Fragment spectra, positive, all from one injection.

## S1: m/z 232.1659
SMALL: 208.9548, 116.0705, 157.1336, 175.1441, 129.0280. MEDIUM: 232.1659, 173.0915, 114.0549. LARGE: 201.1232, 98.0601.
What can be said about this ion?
Ion formula probably C10H22N3O3+. Elutes at 0.4 min.

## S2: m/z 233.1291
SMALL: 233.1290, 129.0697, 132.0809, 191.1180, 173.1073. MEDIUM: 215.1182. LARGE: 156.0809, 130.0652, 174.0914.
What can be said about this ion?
[M+H]+ of C13H16N2O2; best candidate, uncertain: N-acetyl-l-tryptophanol, CC(=O)NC(CO)Cc1c[nH]c2ccccc12. Elutes at 2.6 min.
Possible structures for C13H16N2O2 [M+H]+ (probability): N-acetyl-l-tryptophanol, CC(=O)NC(CO)Cc1c[nH]c2ccccc12: 62% | other: 38%

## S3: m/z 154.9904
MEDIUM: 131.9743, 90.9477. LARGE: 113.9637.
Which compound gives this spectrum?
Likely inorganic or metal-containing ion. Elutes at 2.9 min.

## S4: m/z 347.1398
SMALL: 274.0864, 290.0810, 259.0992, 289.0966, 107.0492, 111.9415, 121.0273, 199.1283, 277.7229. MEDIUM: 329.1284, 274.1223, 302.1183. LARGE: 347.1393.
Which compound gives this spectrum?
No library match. Candidate ion formulas, none certain: C21H19N2O3+ (84% of fragment height). If right, neutral C21H18N2O3, [M+H]+. Losses from the precursor: H2O to 329.1284, CH3NO to 302.1183. Fragments with one fitting formula: 107.0492 C7H7O+. Elutes at 2.9 min.

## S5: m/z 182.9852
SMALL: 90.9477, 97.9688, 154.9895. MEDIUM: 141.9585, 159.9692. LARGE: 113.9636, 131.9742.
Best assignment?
Likely inorganic or metal-containing ion. Elutes at 3.7 min.

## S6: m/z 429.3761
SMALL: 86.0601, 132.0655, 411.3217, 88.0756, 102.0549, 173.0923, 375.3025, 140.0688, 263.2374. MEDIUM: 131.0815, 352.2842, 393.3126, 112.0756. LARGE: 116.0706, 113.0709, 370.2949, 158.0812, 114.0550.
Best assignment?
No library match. Formula: undetermined. Fragments with one fitting formula: 158.0812 C7H12NO3+, 132.0655 C5H10NO3+, 131.0815 C5H11N2O2+, 116.0706 C5H10NO2+, 114.0550 C5H8NO2+, 113.0709 C5H9N2O+, 112.0756 C6H10NO+, 86.0601 C4H8NO+. Elutes at 4.4 min.

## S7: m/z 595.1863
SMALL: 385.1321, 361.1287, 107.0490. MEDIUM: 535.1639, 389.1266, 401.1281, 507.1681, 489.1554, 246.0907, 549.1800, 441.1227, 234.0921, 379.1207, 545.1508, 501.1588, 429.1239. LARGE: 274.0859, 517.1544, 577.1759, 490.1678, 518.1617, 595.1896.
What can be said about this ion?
Ion C37H27N2O6+, likely [M+H]+ of C37H26N2O6; structure open. Class: Indoles and derivatives. Elutes at 4.5 min.

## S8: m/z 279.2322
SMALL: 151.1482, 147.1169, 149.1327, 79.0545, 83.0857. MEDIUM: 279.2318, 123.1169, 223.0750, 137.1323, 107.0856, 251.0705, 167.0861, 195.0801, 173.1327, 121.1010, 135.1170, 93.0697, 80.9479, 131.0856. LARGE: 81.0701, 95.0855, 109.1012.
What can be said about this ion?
Probably FA 18:3, C18H30O2, as [M+H]+. Elutes at 5.0 min.

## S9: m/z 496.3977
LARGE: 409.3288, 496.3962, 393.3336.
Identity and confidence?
Ion formula probably C27H55NNaO5+. Elutes at 5.9 min.

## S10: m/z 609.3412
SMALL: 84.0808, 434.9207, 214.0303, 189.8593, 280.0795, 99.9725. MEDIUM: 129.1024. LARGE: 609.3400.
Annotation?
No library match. Formula: undetermined. Fragments with one fitting formula: 129.1024 C6H13N2O+, 84.0808 C5H10N+. Elutes at 6.0 min.

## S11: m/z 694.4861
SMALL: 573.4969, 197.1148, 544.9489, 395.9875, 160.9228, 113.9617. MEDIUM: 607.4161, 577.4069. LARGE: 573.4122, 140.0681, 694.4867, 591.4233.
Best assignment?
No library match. Candidate ion formulas, none certain: C37H69NNaO9+ (79% of fragment height). Elutes at 6.2 min.

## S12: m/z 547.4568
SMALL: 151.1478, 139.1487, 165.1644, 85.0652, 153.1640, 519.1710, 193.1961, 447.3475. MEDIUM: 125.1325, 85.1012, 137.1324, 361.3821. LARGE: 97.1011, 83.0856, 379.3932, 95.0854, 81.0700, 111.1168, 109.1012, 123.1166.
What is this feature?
Ion formula probably C31H63O7+. Elutes at 6.8 min.

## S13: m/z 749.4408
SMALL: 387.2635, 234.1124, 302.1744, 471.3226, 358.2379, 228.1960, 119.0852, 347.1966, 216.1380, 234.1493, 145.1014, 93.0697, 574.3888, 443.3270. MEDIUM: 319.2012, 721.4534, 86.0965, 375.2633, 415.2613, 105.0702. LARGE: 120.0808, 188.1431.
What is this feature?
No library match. Formula: undetermined. Fragments with one fitting formula: 120.0808 C8H10N+, 119.0852 C9H11+, 105.0702 C8H9+, 86.0965 C5H12N+. Elutes at 6.9 min.

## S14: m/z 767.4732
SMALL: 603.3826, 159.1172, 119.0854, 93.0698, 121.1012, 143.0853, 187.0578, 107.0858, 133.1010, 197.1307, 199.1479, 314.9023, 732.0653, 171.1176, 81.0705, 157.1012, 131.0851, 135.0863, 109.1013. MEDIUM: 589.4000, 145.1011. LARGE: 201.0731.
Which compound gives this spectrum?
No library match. Formula: undetermined. Fragments with one fitting formula: 159.1172 C12H15+, 145.1011 C11H13+, 143.0853 C11H11+, 121.1012 C9H13+, 119.0854 C9H11+, 93.0698 C7H9+. Elutes at 7.5 min.

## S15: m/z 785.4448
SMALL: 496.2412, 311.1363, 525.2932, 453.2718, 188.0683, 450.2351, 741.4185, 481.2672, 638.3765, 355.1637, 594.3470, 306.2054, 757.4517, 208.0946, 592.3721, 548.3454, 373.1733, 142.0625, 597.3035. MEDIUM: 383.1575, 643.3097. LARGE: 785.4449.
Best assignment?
Ion C43H62N4NaO8+, likely [M+Na]+ of C43H62N4O8; structure open. Another ion of the same compound would help confirm this. Elutes at 7.5 min.

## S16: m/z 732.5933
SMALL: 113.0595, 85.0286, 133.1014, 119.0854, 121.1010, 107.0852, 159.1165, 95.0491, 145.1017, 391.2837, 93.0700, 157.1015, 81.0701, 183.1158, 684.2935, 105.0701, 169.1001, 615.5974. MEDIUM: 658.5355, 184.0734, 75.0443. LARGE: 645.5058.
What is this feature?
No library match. Formula: undetermined. Fragments with one fitting formula: 159.1165 C12H15+, 133.1014 C10H13+, 121.1010 C9H13+, 119.0854 C9H11+, 113.0595 C6H9O2+, 107.0852 C8H11+, 85.0286 C4H5O2+, 75.0443 C3H7O2+. Elutes at 7.7 min.

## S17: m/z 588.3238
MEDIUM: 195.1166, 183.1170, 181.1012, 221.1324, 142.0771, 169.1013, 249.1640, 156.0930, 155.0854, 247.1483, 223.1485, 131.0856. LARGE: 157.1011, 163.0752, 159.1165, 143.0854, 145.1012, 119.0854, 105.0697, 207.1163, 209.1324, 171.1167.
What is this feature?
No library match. Candidate ion formulas, none certain: C25H50NO14+ (100% of fragment height). Fragments with one fitting formula: 171.1167 C13H15+, 169.1013 C13H13+, 159.1165 C12H15+, 157.1011 C12H13+, 145.1012 C11H13+, 143.0854 C11H11+, 119.0854 C9H11+, 105.0697 C8H9+. Elutes at 8.0 min.

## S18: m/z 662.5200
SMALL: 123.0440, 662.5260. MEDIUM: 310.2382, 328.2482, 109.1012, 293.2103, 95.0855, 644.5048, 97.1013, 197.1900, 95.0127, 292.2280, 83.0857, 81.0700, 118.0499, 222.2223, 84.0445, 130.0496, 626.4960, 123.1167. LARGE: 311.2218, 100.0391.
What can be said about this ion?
Ion C36H72NO9+, likely [M+H]+ of C36H71NO9; structure open. Elutes at 8.3 min.

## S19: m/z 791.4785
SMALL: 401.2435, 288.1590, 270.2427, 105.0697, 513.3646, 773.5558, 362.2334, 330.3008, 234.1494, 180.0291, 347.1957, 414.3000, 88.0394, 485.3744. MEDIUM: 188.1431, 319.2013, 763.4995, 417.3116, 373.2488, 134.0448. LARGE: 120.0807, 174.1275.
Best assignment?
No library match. Formula: undetermined. Fragments with one fitting formula: 174.1275 C12H16N+, 120.0807 C8H10N+, 105.0697 C8H9+. Elutes at 8.3 min.

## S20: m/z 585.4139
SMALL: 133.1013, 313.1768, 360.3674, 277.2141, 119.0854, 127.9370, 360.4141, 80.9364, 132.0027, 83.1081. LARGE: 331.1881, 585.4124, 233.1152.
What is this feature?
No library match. Candidate ion formulas, none certain: C34H58NaO6+ (72% of fragment height). Fragments with one fitting formula: 133.1013 C10H13+. Elutes at 8.3 min.

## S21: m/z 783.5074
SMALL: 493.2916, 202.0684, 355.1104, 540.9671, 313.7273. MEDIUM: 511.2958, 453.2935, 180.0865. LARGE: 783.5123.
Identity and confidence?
Ion formula probably C48H70NaO7+. The selected precursor is its M+2 isotope peak. Elutes at 8.3 min.

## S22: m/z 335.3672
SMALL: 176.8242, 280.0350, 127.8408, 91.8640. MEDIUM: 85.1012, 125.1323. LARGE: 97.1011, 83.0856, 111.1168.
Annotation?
Ion formula probably C24H47+. Elutes at 8.4 min.

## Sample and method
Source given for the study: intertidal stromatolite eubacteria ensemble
MS platform: Q Exactive
Preparation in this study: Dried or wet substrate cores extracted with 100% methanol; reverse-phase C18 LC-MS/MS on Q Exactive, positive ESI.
Sample: time: day 2; core depth: bottom; method: C18 reverse phase, positive ESI, Q Exactive; setting: Inflow of pool; extract: methanol (100%); material: stromatolite substrate core
Project: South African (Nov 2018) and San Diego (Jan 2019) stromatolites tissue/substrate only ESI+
